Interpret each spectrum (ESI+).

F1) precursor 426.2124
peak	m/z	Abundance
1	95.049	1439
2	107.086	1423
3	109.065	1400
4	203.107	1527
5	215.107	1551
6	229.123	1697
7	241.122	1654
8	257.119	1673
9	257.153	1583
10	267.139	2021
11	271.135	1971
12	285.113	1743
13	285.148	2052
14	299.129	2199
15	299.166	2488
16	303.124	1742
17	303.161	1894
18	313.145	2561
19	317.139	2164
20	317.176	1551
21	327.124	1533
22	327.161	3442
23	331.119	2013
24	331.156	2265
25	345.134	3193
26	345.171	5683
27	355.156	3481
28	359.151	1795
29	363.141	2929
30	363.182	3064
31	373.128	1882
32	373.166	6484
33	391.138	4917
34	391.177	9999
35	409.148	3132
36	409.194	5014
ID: Ion C21H32NO8+, likely [M+NH4]+ of C21H28O8; structure open. Retention 6.1 min.

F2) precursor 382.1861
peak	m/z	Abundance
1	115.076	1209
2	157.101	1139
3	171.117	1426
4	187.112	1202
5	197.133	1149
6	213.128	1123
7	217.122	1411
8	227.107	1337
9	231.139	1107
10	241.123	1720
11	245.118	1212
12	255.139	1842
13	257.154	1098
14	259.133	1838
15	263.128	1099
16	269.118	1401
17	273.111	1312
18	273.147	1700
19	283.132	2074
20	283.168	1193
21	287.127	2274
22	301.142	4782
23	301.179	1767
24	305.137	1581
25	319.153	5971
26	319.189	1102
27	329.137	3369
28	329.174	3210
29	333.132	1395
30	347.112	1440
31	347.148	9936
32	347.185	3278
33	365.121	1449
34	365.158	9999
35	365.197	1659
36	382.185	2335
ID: Ion C19H28NO7+, likely [M+NH4]+ of C19H24O7; structure open. Retention 6.3 min.

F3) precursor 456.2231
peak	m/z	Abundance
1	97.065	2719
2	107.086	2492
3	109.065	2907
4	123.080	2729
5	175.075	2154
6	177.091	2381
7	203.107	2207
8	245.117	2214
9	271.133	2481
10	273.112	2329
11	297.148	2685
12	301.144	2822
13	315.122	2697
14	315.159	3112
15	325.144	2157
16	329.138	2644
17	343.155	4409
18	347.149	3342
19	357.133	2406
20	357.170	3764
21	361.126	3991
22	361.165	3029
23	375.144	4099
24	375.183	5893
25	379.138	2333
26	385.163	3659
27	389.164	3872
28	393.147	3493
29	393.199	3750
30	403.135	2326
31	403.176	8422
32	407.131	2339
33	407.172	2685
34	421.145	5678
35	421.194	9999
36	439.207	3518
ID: Composition C22H34NO9+; not identified further. (p = 0.98). Retention 6.3 min.
Peak formulas, by exact mass: m/z 97.065 C6H9O+; m/z 107.086 C8H11+; m/z 109.065 C7H9O+; m/z 123.080 C8H11O+; m/z 175.075 C11H11O2+; m/z 177.091 C11H13O2+; m/z 203.107 C13H15O2+; m/z 245.117 C15H17O3+; m/z 297.148 C19H21O3+; m/z 315.159 C19H23O4+; m/z 325.144 C20H21O4+; m/z 329.138 C19H21O5+; m/z 343.155 C20H23O5+; m/z 347.149 C19H23O6+; m/z 357.133 C20H21O6+; m/z 357.170 C21H25O5+; m/z 361.165 C20H25O6+; m/z 375.144 C20H23O7+; m/z 379.138 C19H23O8+; m/z 403.176 C22H27O7+; m/z 407.172 C21H27O8+

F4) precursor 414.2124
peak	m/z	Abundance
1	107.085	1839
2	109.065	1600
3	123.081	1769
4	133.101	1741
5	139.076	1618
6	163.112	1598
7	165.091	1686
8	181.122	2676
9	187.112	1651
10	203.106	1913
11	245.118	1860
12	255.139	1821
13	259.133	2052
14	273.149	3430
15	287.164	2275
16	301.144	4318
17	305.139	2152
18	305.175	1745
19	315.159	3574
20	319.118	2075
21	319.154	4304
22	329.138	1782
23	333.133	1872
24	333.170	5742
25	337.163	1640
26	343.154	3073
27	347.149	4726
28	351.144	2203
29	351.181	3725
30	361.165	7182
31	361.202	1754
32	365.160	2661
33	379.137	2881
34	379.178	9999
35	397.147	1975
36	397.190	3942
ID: Ion C20H32NO8+, likely [M+NH4]+ of C20H28O8; structure open. (p = 0.95). Retention 6.6 min.
Peak formulas, by exact mass: m/z 107.085 C8H11+; m/z 109.065 C7H9O+; m/z 123.081 C8H11O+; m/z 133.101 C10H13+; m/z 139.076 C8H11O2+; m/z 163.112 C11H15O+; m/z 165.091 C10H13O2+; m/z 181.122 C11H17O2+; m/z 187.112 C13H15O+; m/z 203.106 C13H15O2+; m/z 273.149 C17H21O3+; m/z 287.164 C18H23O3+; m/z 301.144 C18H21O4+; m/z 305.139 C17H21O5+; m/z 305.175 C18H25O4+; m/z 315.159 C19H23O4+; m/z 319.118 C17H19O6+; m/z 319.154 C18H23O5+; m/z 329.138 C19H21O5+; m/z 333.133 C18H21O6+; m/z 333.170 C19H25O5+; m/z 343.154 C20H23O5+; m/z 347.149 C19H23O6+; m/z 351.144 C18H23O7+; m/z 351.181 C19H27O6+; m/z 361.165 C20H25O6+; m/z 365.160 C19H25O7+

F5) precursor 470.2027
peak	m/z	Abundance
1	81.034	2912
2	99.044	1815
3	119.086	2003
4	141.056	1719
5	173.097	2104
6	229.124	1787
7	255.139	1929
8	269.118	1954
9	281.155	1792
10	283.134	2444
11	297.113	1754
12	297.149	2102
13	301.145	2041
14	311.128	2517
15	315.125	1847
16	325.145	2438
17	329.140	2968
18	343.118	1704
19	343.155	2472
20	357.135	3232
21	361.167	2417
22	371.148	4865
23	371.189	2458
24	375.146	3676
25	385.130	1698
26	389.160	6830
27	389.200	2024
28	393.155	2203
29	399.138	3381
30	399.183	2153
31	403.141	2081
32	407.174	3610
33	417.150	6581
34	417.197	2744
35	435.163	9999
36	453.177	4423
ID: Ion C22H32NO10+, likely [M+NH4]+ of C22H28O10; structure open. Retention 5.7 min.

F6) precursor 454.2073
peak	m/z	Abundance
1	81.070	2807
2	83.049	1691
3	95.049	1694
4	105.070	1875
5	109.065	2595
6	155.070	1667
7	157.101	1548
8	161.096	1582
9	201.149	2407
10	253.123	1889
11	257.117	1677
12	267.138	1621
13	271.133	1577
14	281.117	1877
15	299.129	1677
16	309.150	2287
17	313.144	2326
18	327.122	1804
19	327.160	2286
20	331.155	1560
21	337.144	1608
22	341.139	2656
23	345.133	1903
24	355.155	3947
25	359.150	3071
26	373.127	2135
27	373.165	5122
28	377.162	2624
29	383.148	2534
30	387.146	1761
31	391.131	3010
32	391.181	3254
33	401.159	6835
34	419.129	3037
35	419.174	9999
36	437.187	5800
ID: Ion C22H32NO9+, likely [M+NH4]+ of C22H28O9; structure open. (p = 0.93). Retention 5.8 min.
Peak formulas, by exact mass: m/z 81.070 C6H9+; m/z 83.049 C5H7O+; m/z 95.049 C6H7O+; m/z 105.070 C8H9+; m/z 109.065 C7H9O+; m/z 155.070 C8H11O3+; m/z 157.101 C12H13+; m/z 161.096 C11H13O+; m/z 201.149 C11H21O3+; m/z 257.117 C16H17O3+; m/z 271.133 C17H19O3+; m/z 309.150 C20H21O3+; m/z 313.144 C19H21O4+; m/z 327.160 C20H23O4+; m/z 331.155 C19H23O5+; m/z 337.144 C21H21O4+; m/z 341.139 C20H21O5+; m/z 345.133 C19H21O6+; m/z 355.155 C21H23O5+; m/z 359.150 C20H23O6+; m/z 373.165 C21H25O6+

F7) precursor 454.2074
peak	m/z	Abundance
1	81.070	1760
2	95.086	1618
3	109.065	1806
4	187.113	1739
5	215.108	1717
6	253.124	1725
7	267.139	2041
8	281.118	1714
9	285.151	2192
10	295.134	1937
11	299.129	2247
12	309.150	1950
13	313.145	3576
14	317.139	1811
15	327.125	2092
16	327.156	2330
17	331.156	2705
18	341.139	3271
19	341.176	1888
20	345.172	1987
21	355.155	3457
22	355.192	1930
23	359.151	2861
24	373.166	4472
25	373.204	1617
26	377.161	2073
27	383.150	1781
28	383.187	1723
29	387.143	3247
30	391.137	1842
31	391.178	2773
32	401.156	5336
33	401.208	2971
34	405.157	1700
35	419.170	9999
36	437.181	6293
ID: Composition C22H32NO9+; not identified further. Retention 6.2 min.

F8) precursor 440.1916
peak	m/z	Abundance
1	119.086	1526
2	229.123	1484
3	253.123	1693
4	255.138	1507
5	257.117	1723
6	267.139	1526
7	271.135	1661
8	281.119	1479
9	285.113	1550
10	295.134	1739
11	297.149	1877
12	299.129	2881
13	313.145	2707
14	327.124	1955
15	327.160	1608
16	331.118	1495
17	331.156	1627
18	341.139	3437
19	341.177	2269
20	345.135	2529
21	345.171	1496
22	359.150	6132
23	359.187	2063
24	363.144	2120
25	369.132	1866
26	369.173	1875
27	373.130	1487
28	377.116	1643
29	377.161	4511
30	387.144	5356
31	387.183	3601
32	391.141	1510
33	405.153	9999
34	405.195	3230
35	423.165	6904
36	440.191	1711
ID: Ion C21H30NO9+, likely [M+NH4]+ of C21H26O9; structure open. Retention 5.7 min.

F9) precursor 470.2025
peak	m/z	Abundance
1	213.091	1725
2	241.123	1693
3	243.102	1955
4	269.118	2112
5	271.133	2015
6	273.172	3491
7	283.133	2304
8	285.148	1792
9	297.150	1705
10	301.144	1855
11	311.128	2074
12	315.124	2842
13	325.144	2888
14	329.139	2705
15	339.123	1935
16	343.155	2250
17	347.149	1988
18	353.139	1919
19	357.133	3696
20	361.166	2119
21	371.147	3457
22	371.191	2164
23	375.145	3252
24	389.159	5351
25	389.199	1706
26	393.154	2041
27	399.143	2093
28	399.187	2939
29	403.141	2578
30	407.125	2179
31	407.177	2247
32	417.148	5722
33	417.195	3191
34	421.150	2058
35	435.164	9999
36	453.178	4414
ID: Composition C22H32NO10+; not identified further. (p = 0.99). Retention 5.8 min.
Peak formulas, by exact mass: m/z 213.091 C14H13O2+; m/z 241.123 C16H17O2+; m/z 243.102 C15H15O3+; m/z 271.133 C17H19O3+; m/z 273.172 C17H23NO2+•; m/z 285.148 C18H21O3+; m/z 297.150 C19H21O3+; m/z 301.144 C18H21O4+; m/z 311.128 C19H19O4+; m/z 325.144 C20H21O4+; m/z 329.139 C19H21O5+; m/z 339.123 C20H19O5+; m/z 343.155 C20H23O5+; m/z 347.149 C19H23O6+; m/z 353.139 C21H21O5+; m/z 357.133 C20H21O6+; m/z 375.145 C20H23O7+; m/z 389.159 C21H25O7+; m/z 393.154 C20H25O8+; m/z 421.150 C21H25O9+

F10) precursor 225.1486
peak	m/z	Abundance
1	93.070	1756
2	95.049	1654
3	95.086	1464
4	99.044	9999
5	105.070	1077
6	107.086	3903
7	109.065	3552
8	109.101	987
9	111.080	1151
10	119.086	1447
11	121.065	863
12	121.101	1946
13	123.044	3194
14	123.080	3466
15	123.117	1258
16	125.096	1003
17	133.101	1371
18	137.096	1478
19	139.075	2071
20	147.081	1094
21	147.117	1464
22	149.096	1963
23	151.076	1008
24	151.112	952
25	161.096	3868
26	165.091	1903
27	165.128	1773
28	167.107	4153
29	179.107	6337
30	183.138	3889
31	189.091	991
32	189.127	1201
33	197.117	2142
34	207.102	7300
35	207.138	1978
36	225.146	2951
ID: Ion C13H21O3+, likely [M+H]+ of C13H20O3; structure open. (p = 0.87). Retention 5.5 min.
Peak formulas, by exact mass: m/z 93.070 C7H9+; m/z 95.049 C6H7O+; m/z 95.086 C7H11+; m/z 99.044 C5H7O2+; m/z 105.070 C8H9+; m/z 107.086 C8H11+; m/z 109.065 C7H9O+; m/z 109.101 C8H13+; m/z 111.080 C7H11O+; m/z 119.086 C9H11+; m/z 121.065 C8H9O+; m/z 123.044 C7H7O2+; m/z 123.080 C8H11O+; m/z 123.117 C9H15+; m/z 125.096 C8H13O+; m/z 133.101 C10H13+; m/z 137.096 C9H13O+; m/z 139.075 C8H11O2+; m/z 147.081 C10H11O+; m/z 147.117 C11H15+; m/z 149.096 C10H13O+; m/z 151.076 C9H11O2+; m/z 151.112 C10H15O+; m/z 161.096 C11H13O+; m/z 165.091 C10H13O2+; m/z 165.128 C11H17O+; m/z 167.107 C10H15O2+; m/z 179.107 C11H15O2+; m/z 183.138 C11H19O2+; m/z 189.127 C13H17O+; m/z 197.117 C11H17O3+; m/z 207.138 C13H19O2+

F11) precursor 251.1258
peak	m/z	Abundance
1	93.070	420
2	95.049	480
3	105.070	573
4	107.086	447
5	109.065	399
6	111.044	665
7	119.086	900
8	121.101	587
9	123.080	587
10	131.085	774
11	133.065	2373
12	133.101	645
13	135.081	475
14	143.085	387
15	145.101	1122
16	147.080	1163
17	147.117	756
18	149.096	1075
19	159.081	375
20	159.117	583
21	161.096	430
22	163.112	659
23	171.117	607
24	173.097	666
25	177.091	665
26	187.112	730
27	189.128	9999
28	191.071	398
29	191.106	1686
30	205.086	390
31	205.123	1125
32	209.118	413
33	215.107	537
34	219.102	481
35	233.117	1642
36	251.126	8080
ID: Composition C12H20NaO4+; not identified further. Another ion of the same compound would help confirm this. Retention 6.0 min.

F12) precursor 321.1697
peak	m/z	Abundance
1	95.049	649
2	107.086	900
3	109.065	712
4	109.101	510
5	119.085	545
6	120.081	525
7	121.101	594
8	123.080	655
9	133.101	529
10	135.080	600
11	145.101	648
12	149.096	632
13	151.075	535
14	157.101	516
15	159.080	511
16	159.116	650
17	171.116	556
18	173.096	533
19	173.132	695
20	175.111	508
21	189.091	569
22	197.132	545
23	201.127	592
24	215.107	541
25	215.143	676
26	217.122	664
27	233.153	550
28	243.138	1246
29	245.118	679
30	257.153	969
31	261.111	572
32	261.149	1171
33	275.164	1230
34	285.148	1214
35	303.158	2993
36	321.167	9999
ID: Precursor loses H2O to 303.158, 2 H2O to 285.148, CH2O2 to 275.164, C2H4O2 to 261.149. Fragments with one fitting formula: 173.132 C13H17+, 173.096 C12H13O+, 157.101 C12H13+, 149.096 C10H13O+, 133.101 C10H13+, 123.080 C8H11O+, 120.081 C8H10N+, 119.085 C9H11+, 109.101 C8H13+, 109.065 C7H9O+, 107.086 C8H11+, 95.049 C6H7O+. No confident formula. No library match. Retention 7.2 min.

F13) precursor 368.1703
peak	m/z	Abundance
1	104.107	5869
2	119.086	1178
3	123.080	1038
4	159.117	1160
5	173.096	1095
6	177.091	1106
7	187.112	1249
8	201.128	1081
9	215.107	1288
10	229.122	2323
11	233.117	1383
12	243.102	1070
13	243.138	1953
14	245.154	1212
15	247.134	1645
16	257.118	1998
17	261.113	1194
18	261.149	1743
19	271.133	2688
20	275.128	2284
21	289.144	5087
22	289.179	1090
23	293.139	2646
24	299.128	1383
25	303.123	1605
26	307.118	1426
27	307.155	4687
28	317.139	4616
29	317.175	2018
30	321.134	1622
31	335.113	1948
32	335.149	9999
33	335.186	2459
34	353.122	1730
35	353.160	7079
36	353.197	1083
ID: Best ion formula, uncertain: C18H26NO7+. (p = 0.77). Retention 6.2 min.
Peak formulas, by exact mass: m/z 119.086 C9H11+; m/z 123.080 C8H11O+; m/z 159.117 C12H15+; m/z 173.096 C12H13O+; m/z 177.091 C11H13O2+; m/z 187.112 C13H15O+; m/z 201.128 C14H17O+; m/z 215.107 C14H15O2+; m/z 229.122 C15H17O2+; m/z 233.117 C14H17O3+; m/z 243.102 C15H15O3+; m/z 243.138 C16H19O2+; m/z 245.154 C16H21O2+; m/z 247.134 C15H19O3+; m/z 257.118 C16H17O3+; m/z 261.113 C15H17O4+; m/z 261.149 C16H21O3+; m/z 271.133 C17H19O3+; m/z 275.128 C16H19O4+; m/z 289.144 C17H21O4+; m/z 293.139 C16H21O5+; m/z 303.123 C17H19O5+; m/z 307.118 C16H19O6+; m/z 307.155 C17H23O5+; m/z 321.134 C17H21O6+

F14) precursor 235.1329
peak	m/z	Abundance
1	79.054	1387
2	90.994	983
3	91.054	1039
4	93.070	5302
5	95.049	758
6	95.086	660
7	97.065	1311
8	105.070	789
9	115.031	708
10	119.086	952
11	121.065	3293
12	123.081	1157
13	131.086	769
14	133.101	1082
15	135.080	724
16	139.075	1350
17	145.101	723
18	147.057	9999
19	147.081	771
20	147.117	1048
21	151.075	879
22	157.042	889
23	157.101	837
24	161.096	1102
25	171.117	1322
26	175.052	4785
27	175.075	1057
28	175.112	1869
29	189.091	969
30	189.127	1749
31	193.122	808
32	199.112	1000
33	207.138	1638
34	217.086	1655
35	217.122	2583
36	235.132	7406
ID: Composition C14H19O3+; not identified further. (p = 1.00). Retention 6.5 min.
Peak formulas, by exact mass: m/z 79.054 C6H7+; m/z 91.054 C7H7+; m/z 93.070 C7H9+; m/z 95.049 C6H7O+; m/z 95.086 C7H11+; m/z 97.065 C6H9O+; m/z 105.070 C8H9+; m/z 119.086 C9H11+; m/z 121.065 C8H9O+; m/z 123.081 C8H11O+; m/z 131.086 C10H11+; m/z 133.101 C10H13+; m/z 135.080 C9H11O+; m/z 139.075 C8H11O2+; m/z 145.101 C11H13+; m/z 147.081 C10H11O+; m/z 147.117 C11H15+; m/z 151.075 C9H11O2+; m/z 157.101 C12H13+; m/z 161.096 C11H13O+; m/z 171.117 C13H15+; m/z 175.075 C11H11O2+; m/z 175.112 C12H15O+; m/z 189.091 C12H13O2+; m/z 189.127 C13H17O+; m/z 193.122 C12H17O2+; m/z 199.112 C14H15O+; m/z 207.138 C13H19O2+; m/z 217.122 C14H17O2+; m/z 235.132 C14H19O3+ precursor

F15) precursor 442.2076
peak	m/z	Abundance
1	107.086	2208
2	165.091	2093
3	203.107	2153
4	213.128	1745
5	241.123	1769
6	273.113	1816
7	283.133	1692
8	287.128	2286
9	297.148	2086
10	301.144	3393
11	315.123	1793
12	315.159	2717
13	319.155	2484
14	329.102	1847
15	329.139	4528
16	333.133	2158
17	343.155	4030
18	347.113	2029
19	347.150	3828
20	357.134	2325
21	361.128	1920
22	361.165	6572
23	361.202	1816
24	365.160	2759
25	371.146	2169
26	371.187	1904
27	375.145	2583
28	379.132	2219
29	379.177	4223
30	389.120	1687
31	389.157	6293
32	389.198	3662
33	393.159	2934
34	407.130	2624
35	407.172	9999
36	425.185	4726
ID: Ion C21H32NO9+, likely [M+NH4]+ of C21H28O9; structure open. (p = 0.95). Retention 6.1 min.
Peak formulas, by exact mass: m/z 107.086 C8H11+; m/z 165.091 C10H13O2+; m/z 203.107 C13H15O2+; m/z 213.128 C15H17O+; m/z 241.123 C16H17O2+; m/z 283.133 C18H19O3+; m/z 297.148 C19H21O3+; m/z 301.144 C18H21O4+; m/z 315.123 C18H19O5+; m/z 315.159 C19H23O4+; m/z 319.155 C18H23O5+; m/z 329.102 C18H17O6+; m/z 329.139 C19H21O5+; m/z 333.133 C18H21O6+; m/z 343.155 C20H23O5+; m/z 347.113 C18H19O7+; m/z 347.150 C19H23O6+; m/z 357.134 C20H21O6+; m/z 361.128 C19H21O7+; m/z 361.165 C20H25O6+; m/z 365.160 C19H25O7+; m/z 375.145 C20H23O7+

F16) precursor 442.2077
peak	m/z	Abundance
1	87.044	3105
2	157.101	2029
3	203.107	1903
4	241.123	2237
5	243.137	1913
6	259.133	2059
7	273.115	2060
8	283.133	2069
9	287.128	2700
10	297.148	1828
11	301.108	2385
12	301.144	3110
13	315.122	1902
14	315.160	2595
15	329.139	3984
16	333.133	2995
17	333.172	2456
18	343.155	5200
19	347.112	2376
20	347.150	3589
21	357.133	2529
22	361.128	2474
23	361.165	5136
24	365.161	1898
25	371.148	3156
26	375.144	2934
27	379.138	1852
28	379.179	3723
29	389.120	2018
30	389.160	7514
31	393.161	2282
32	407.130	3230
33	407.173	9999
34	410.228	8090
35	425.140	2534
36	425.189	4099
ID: Ion C21H32NO9+, likely [M+NH4]+ of C21H28O9; structure open. (p = 0.95). Retention 6.0 min.
Peak formulas, by exact mass: m/z 87.044 C4H7O2+; m/z 157.101 C12H13+; m/z 203.107 C13H15O2+; m/z 241.123 C16H17O2+; m/z 259.133 C16H19O3+; m/z 283.133 C18H19O3+; m/z 297.148 C19H21O3+; m/z 301.144 C18H21O4+; m/z 315.122 C18H19O5+; m/z 315.160 C19H23O4+; m/z 329.139 C19H21O5+; m/z 343.155 C20H23O5+; m/z 347.112 C18H19O7+; m/z 347.150 C19H23O6+; m/z 357.133 C20H21O6+; m/z 361.128 C19H21O7+; m/z 361.165 C20H25O6+; m/z 365.161 C19H25O7+; m/z 371.148 C21H23O6+; m/z 375.144 C20H23O7+; m/z 379.138 C19H23O8+; m/z 389.160 C21H25O7+

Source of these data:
Source given for the study: environmental samples
Material: algae extract 45% in marine DOM
Extract: PPL solid-phase extraction
Method: laboratory 1
Project: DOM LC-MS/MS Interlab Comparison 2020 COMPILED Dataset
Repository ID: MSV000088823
